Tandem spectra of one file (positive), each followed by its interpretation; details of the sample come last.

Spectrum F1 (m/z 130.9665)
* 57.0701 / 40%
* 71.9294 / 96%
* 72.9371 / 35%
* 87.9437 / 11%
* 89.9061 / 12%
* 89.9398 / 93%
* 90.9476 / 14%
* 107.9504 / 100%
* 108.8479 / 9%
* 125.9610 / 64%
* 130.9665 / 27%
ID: Reads as inorganic or metal-containing ion. Estimated probability 0.80. RT 3.8 min.

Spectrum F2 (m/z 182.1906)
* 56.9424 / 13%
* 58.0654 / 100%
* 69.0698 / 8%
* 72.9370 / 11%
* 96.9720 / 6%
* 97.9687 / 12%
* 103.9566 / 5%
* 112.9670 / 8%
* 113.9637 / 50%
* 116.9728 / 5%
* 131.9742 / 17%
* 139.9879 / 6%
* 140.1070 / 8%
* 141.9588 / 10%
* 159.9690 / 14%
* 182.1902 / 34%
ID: C12H24N+; most likely C12H23N as [M+H]+. No structure assigned. RT 4.7 min.

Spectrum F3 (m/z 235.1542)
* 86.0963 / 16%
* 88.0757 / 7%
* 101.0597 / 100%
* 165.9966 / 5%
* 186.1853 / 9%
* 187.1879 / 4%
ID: Low-mass fragments fit 101.0597 C5H9O2+, 88.0757 C4H10NO+, 86.0963 C5H12N+. Possible markers: 86.0963 (leucine or isoleucine immonium). RT 4.7 min.

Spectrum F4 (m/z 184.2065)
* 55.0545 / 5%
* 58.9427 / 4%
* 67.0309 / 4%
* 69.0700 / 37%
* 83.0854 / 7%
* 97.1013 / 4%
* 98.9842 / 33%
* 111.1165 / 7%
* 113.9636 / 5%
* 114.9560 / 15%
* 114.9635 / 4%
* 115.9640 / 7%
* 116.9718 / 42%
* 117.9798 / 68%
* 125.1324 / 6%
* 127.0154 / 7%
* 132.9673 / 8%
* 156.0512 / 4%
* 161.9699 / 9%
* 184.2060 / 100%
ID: Best ion formula, uncertain: C12H26N+. Much of the strong signal is not assigned to this ion. RT 4.8 min.

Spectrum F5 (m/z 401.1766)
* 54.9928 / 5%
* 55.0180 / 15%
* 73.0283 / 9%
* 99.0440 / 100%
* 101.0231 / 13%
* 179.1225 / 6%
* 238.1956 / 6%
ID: Tentatively Glycan Lacto-N-biose, CC(=O)NC1C(O)OC(CO)C(O)C1OC1OC(CO)C(O)C(O)C1O or a related isomer (C14H25NO11, [M+NH4]+). Estimated probability 0.52. RT 5.1 min.
Peaks: m/z 101.0231 C4H5O3+ | m/z 99.0440 C5H7O2+ | m/z 73.0283 C3H5O2+ | m/z 55.0180 C3H3O+

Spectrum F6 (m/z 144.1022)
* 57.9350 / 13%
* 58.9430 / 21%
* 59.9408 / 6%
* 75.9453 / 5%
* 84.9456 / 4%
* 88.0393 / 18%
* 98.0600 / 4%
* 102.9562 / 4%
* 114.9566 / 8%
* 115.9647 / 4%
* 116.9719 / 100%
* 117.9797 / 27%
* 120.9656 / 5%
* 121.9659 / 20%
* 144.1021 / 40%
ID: Best ion formula, uncertain: C7H14NO2+. The call may need more than this one scan. Much of the strong signal is not assigned to this ion. RT 5.6 min.

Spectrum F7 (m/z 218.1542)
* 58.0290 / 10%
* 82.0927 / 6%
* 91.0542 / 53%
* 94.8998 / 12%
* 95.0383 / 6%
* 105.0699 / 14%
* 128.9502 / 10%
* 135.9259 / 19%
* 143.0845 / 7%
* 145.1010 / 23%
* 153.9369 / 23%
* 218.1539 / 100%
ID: Best ion formula, uncertain: C14H20NO+. The call may need more than this one scan. Estimated probability 0.84. RT 5.7 min.
Peaks: m/z 218.1539 C14H20NO+ (precursor) | m/z 145.1010 C11H13+ (loss of C3H7NO) | m/z 105.0699 C8H9+ | m/z 91.0542 C7H7+ | m/z 58.0290 C2H4NO+

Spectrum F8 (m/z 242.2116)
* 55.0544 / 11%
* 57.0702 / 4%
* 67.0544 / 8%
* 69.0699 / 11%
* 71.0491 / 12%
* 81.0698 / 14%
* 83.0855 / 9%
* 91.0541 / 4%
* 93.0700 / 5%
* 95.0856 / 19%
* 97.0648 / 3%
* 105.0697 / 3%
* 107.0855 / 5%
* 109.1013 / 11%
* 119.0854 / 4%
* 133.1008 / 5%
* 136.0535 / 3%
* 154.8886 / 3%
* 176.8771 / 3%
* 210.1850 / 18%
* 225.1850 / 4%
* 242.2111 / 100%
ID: Composition C14H28NO2+; not identified further. A better scan would help confirm this. Estimated probability 0.98. RT 5.8 min.
Peaks: m/z 242.2111 C14H28NO2+ (precursor) | m/z 225.1850 C14H25O2+ (loss of NH3) | m/z 210.1850 C13H24NO+ (loss of CH4O) | m/z 133.1008 C10H13+ | m/z 119.0854 C9H11+ | m/z 109.1013 C8H13+ | m/z 107.0855 C8H11+ | m/z 105.0697 C8H9+ | m/z 97.0648 C6H9O+ | m/z 95.0856 C7H11+ | m/z 93.0700 C7H9+ | m/z 91.0541 C7H7+ | m/z 83.0855 C6H11+ | m/z 81.0698 C6H9+ | m/z 71.0491 C4H7O+ | m/z 69.0699 C5H9+ | m/z 67.0544 C5H7+ | m/z 57.0702 C4H9+ | m/z 55.0544 C4H7+

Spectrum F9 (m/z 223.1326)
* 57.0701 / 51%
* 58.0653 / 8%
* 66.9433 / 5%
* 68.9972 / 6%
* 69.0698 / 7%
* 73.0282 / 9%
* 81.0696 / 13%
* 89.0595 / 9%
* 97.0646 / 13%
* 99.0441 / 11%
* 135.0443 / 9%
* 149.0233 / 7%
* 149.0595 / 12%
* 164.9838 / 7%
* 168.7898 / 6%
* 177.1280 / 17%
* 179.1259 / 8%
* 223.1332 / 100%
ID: C13H19O3+; most likely C13H18O3 as [M+H]+. No structure assigned. Estimated probability 0.79. RT 6.0 min.
Peaks: m/z 223.1332 C13H19O3+ (precursor) | m/z 177.1280 C12H17O+ (loss of CH2O2) | m/z 149.0595 C9H9O2+ (loss of C4H10O) | m/z 135.0443 C8H7O2+ (loss of C5H12O) | m/z 99.0441 C5H7O2+ | m/z 97.0646 C6H9O+ | m/z 81.0696 C6H9+ | m/z 73.0282 C3H5O2+ | m/z 69.0698 C5H9+ | m/z 68.9972 C3HO2+ | m/z 57.0701 C4H9+

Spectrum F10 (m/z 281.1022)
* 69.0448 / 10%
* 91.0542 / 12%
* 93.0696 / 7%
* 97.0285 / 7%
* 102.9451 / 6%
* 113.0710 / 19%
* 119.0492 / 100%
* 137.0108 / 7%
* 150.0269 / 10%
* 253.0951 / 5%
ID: Best ion formula, uncertain: C14H17O6+. This ion alone may not settle the call. Estimated probability 0.72. RT 6.2 min.
Peaks: m/z 119.0492 C8H7O+ | m/z 97.0285 C5H5O2+ | m/z 93.0696 C7H9+ | m/z 91.0542 C7H7+

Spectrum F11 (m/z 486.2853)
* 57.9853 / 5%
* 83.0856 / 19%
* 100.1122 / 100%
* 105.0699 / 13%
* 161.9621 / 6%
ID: Formula candidates: C28H40NO6+, score 0.74. Under C28H40NO6+: fragment formulas: 105.0699 C8H9+, 100.1122 C6H14N+, 83.0856 C6H11+. RT 6.2 min.

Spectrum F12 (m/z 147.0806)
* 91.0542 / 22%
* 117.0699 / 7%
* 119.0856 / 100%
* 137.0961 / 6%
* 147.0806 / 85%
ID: [M+H-H2O]+ of C10H12O2; best candidate, uncertain: 2,4,6-trimethylbenzoic acid, Cc1cc(C)c(C(=O)O)c(C)c1. Class: Benzene and substituted derivatives. Estimated probability 0.52. RT 6.9 min.
Structure candidates for C10H12O2 [M+H-H2O]+, most likely first: 2,4,6-trimethylbenzoic acid, Cc1cc(C)c(C(=O)O)c(C)c1, p=0.52 | other, p=0.48
Peaks: m/z 147.0806 C10H11O+ (precursor) | m/z 119.0856 C9H11+ (loss of CO) | m/z 117.0699 C9H9+ (loss of CH2O) | m/z 91.0542 C7H7+ (loss of C3H4O)

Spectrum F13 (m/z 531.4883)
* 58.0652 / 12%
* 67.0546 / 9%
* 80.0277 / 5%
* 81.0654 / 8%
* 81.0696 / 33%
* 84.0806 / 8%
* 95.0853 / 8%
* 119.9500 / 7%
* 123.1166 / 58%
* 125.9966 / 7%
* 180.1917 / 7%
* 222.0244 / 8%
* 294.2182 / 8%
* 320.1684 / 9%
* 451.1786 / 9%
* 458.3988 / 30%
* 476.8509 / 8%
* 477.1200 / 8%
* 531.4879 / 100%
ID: Best ion formula, uncertain: C34H63N2O2+. Estimated probability 0.80. RT 8.1 min.
Peaks: m/z 531.4879 C34H63N2O2+ (precursor) | m/z 458.3988 C30H52NO2+ (loss of C4H11N) | m/z 123.1166 C9H15+ | m/z 95.0853 C7H11+ | m/z 84.0806 C5H10N+ | m/z 81.0696 C6H9+ | m/z 67.0546 C5H7+ | m/z 58.0652 C3H8N+

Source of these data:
Mass spectrometer: Q Exactive
Run type: blank
Data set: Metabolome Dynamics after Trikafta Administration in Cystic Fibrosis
Keywords: Cystic fibrosis, TRIKAFTA
MassIVE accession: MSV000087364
